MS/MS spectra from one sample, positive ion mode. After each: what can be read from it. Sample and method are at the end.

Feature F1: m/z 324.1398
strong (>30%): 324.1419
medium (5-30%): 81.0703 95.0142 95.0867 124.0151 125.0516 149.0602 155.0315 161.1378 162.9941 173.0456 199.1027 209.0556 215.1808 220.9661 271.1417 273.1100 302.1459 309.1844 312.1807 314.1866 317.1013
Tentative composition C14H23NNaO6+. The call may need more than this one scan. Retention time: 6.5 min.

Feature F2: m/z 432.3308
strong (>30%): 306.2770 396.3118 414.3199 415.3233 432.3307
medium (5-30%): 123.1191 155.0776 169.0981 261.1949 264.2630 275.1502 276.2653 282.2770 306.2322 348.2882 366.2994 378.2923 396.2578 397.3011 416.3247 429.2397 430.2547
Losses from the precursor: H2O to 414.3199, 2 H2O to 396.3118. No confident formula. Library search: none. Retention time: 6.7 min.

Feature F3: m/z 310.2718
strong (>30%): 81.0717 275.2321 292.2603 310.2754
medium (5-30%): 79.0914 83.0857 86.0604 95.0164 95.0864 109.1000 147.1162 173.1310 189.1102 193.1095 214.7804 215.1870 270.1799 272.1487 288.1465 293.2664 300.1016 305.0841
Composition C19H36NO2+; not identified further. This scan alone may not settle the call. Retention time: 6.6 min.

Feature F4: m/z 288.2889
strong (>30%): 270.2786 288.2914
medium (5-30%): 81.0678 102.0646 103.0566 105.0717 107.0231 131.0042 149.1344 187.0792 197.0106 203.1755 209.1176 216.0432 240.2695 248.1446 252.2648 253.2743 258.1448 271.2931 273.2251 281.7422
Tentative composition C17H38NO2+. Some main peaks are unassigned, so the spectrum may be mixed. Retention time: 6.7 min.

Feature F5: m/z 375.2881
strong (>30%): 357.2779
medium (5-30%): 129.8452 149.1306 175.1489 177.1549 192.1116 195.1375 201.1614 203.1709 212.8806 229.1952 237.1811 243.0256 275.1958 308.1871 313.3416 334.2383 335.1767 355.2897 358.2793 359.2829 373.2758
Tentative composition C24H39O3+. Retention time: 6.7 min.
Annotated peaks: 357.2779 C24H37O2+ (loss of H2O); 229.1952 C17H25+; 201.1614 C15H21+; 195.1375 C12H19O2+; 175.1489 C13H19+; 149.1306 C11H17+

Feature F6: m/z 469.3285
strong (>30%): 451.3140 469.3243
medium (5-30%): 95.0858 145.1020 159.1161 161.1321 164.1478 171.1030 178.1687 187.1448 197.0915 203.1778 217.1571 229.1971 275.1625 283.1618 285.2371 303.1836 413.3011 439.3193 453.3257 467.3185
Losses from the precursor: H2O to 451.3140, CH2O to 439.3193. Small ions: 95.0858 C7H11+. No confident formula. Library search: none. Retention time: 6.7 min.

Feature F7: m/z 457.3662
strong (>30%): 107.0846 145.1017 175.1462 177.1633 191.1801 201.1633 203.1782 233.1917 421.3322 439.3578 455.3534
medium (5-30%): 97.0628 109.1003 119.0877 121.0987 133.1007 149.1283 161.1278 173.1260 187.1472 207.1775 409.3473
Ion C30H49O3+, likely [M+H]+ of C30H48O3; structure open. Retention time: 6.5 min.
Chance of each structure for C30H48O3 [M+H]+: Soyasapogenol E, CC1(C)CC(=O)C2(C)CCC3(C)C(=CCC4C5(C)CCC(O)C(C)(CO)C5CCC43C)C2C1, p=5%; CC12COC(C1)C1(C)CCC3(C)C(=CCC4C5(C)CCC(O)C(C)(CO)C5CCC43C)C1C2, p=4%; CC1CCC2(C=O)CCC3(C)C(=CCC4C5(C)CC(O)C(O)C(C)(C)C5CCC43C)C2C1C, p=3%; other, p=88%
Annotated peaks: 439.3578 C30H47O2+ (loss of H2O); 409.3473 C29H45O+ (loss of CH4O2); 233.1917 C16H25O+; 203.1782 C15H23+; 201.1633 C15H21+; 191.1801 C14H23+; 187.1472 C14H19+; 177.1633 C13H21+; 175.1462 C13H19+; 145.1017 C11H13+; 133.1007 C10H13+; 109.1003 C8H13+; 107.0846 C8H11+

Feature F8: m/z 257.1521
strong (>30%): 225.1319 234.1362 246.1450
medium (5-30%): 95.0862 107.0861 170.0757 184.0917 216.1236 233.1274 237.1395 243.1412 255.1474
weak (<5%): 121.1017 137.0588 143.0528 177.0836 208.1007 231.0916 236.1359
Small ions: 107.0861 C8H11+, 95.0862 C7H11+. No confident formula. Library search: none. Retention time: 6.8 min.

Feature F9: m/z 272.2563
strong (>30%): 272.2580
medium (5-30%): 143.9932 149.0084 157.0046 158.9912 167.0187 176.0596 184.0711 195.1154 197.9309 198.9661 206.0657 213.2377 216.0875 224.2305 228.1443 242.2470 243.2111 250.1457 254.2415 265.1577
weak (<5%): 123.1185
Composition C16H34NO2+; not identified further. This scan alone may not settle the call. Retention time: 6.5 min.

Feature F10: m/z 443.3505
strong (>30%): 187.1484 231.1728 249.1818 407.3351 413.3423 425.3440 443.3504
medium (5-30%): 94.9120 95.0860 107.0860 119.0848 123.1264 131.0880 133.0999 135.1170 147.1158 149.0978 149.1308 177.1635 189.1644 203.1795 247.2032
Ion C29H47O3+, likely [M+H]+ of C29H46O3; structure open. Retention time: 6.7 min.
Chance of each structure for C29H46O3 [M+H]+: CC1(C)CCC2C(=O)CC3(C)C(=CCC4C5(C)CCC(O)C(C)(CO)C5CCC43C)C2C1 (in silico), p=9%; 2alpha,3beta,23-trihydroxy-12,17-dien-28-norursane, CC1CCC2=C(C3=CCC4C5(C)CC(O)C(O)C(C)(CO)C5CCC4(C)C3(C)CC2)C1C, p=6%; CC1CCC23COC4(CCC5C6(C)CCC(O)C(C)(C)C6CCC5(C)C4(C)CC2=O)C3C1, p=3%; other, p=82%
Annotated peaks: 443.3504 precursor; 425.3440 C29H45O2+ (loss of H2O); 413.3423 C28H45O2+ (loss of CH2O); 247.2032 C17H27O+; 231.1728 C16H23O+; 203.1795 C15H23+; 189.1644 C14H21+; 187.1484 C14H19+; 177.1635 C13H21+; 149.1308 C11H17+; 147.1158 C11H15+; 135.1170 C10H15+; 133.0999 C10H13+; 119.0848 C9H11+; 107.0860 C8H11+; 95.0860 C7H11+

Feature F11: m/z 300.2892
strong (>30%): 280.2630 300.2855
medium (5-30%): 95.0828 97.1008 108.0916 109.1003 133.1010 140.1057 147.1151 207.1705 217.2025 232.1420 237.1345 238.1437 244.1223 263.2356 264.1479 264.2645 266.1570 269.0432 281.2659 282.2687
Small ions: 97.1008 C7H13+. Ranked ion formulas (unconfirmed): C18H38NO2+, score 0.35. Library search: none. Retention time: 6.7 min.

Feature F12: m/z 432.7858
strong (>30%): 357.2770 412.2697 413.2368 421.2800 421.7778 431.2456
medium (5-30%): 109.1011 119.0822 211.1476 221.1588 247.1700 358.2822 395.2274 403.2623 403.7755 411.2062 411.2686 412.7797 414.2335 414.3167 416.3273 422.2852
Losses from the precursor: HF to 412.7797. No confident formula. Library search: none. Retention time: 6.8 min.

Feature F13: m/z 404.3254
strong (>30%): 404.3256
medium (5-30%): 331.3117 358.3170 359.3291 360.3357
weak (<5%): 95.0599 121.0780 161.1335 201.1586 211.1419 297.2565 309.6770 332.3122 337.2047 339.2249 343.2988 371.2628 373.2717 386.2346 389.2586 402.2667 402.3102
Tentative composition C24H42N3O2+. This scan alone may not settle the call. Retention time: 6.4 min.

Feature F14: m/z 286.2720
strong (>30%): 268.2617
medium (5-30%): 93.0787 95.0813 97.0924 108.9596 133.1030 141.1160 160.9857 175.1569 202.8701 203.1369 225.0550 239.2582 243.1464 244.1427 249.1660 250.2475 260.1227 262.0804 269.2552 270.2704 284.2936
Tentative composition C17H36NO2+. Retention time: 6.6 min.
Annotated peaks: 268.2617 C17H34NO+ (loss of H2O)

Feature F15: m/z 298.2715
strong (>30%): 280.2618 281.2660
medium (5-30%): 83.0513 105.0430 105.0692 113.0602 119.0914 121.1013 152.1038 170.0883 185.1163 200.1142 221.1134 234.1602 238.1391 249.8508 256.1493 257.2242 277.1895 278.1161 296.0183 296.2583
Ion C18H36NO2+, likely [M+H]+ of C18H35NO2; structure open. This scan alone may not settle the call. Retention time: 6.6 min.
Annotated peaks: 280.2618 C18H34NO+ (loss of H2O); 121.1013 C9H13+; 113.0602 C6H9O2+; 105.0692 C8H9+

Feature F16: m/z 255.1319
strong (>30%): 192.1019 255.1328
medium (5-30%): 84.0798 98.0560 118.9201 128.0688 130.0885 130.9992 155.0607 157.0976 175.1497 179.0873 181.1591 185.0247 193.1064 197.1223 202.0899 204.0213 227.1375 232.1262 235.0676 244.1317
Tentative composition C12H19N2O4+. This scan alone may not settle the call. Retention time: 6.5 min.

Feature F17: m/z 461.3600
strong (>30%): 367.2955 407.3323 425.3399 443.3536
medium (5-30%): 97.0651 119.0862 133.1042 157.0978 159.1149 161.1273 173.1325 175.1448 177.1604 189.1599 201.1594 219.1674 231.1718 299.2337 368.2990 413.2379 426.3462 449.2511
Ion C29H49O4+, likely [M+H]+ of C29H48O4; structure open. Retention time: 6.7 min.
Annotated peaks: 443.3536 C29H47O3+ (loss of H2O); 425.3399 C29H45O2+ (loss of 2 H2O); 407.3323 C29H43O+ (loss of 3 H2O); 367.2955 C26H39O+ (loss of C3H10O3); 299.2337 C21H31O+; 231.1718 C16H23O+; 173.1325 C13H17+; 159.1149 C12H15+; 119.0862 C9H11+; 97.0651 C6H9O+

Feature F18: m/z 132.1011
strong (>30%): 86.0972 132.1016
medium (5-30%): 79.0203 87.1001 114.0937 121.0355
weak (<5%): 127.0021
Ion C6H14NO2+, likely [M+H]+ of C6H13NO2; structure open. This scan alone may not settle the call. Retention time: 6.6 min.
Chance of each structure for C6H13NO2 [M+H]+: Leucine, CC(C)CC(N)C(=O)O, p=27%; Isoleucine, CCC(C)C(N)C(=O)O, p=4%; other, p=69%
Annotated peaks: 132.1016 precursor; 86.0972 C5H12N+ (loss of CH2O2)

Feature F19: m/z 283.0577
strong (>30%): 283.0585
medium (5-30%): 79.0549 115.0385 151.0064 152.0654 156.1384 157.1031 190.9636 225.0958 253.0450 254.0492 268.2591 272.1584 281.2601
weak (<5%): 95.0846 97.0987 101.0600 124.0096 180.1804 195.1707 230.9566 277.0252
Tentative composition C16H11O5+. This scan alone may not settle the call. Retention time: 6.6 min.

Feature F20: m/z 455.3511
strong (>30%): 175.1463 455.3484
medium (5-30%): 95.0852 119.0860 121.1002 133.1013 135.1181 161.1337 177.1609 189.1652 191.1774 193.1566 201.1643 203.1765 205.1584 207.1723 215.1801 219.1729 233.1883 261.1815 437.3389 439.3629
[M+H-H2O]+ of C30H48O4; probably Hederagenin, CC1(C)CCC2(C(=O)O)CCC3(C)C(=CCC4C5(C)CCC(O)C(C)(CO)C5CCC43C)C2C1 or a near isomer. Retention time: 6.6 min.
Chance of each structure for C30H48O4 [M+H-H2O]+: Hederagenin, CC1(C)CCC2(C(=O)O)CCC3(C)C(=CCC4C5(C)CCC(O)C(C)(CO)C5CCC43C)C2C1, p=46%; Maslinic acid, CC1(C)CCC2(C(=O)O)CCC3(C)C(=CCC4C5(C)CC(O)C(O)C(C)(C)C5CCC43C)C2C1, p=16%; Corosolic acid, CC1CCC2(C(=O)O)CCC3(C)C(=CCC4C5(C)CC(O)C(O)C(C)(C)C5CCC43C)C2C1C, p=9%; other, p=29%
Annotated peaks: 455.3484 precursor; 437.3389 C30H45O2+ (loss of H2O); 233.1883 C16H25O+; 219.1729 C15H23O+; 215.1801 C16H23+; 207.1723 C14H23O+; 205.1584 C14H21O+; 201.1643 C15H21+; 193.1566 C13H21O+; 191.1774 C14H23+; 189.1652 C14H21+; 175.1463 C13H19+; 161.1337 C12H17+; 135.1181 C10H15+; 133.1013 C10H13+; 121.1002 C9H13+; 119.0860 C9H11+; 95.0852 C7H11+

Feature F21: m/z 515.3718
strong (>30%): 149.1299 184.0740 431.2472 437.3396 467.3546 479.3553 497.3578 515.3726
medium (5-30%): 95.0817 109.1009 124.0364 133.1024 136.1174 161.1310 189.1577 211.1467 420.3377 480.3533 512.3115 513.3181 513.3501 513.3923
Losses from the precursor: H2O to 497.3578. No confident formula. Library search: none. Retention time: 6.7 min.

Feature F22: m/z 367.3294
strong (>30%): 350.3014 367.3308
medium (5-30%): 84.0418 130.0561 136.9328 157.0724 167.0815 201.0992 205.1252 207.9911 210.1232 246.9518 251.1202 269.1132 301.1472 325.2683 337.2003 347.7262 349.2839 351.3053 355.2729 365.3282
Tentative composition C22H43N2O2+. This scan alone may not settle the call. Some main peaks are unassigned, so the spectrum may be mixed. Retention time: 6.7 min.

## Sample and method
Organism or sample type: Mus musculus
Acquired on: maXis
Study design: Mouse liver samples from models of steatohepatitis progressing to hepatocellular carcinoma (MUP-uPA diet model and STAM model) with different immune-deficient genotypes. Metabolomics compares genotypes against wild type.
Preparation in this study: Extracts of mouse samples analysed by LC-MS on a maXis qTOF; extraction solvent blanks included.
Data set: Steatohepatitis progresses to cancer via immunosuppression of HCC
Tags: HCC, NAFLD, NASH
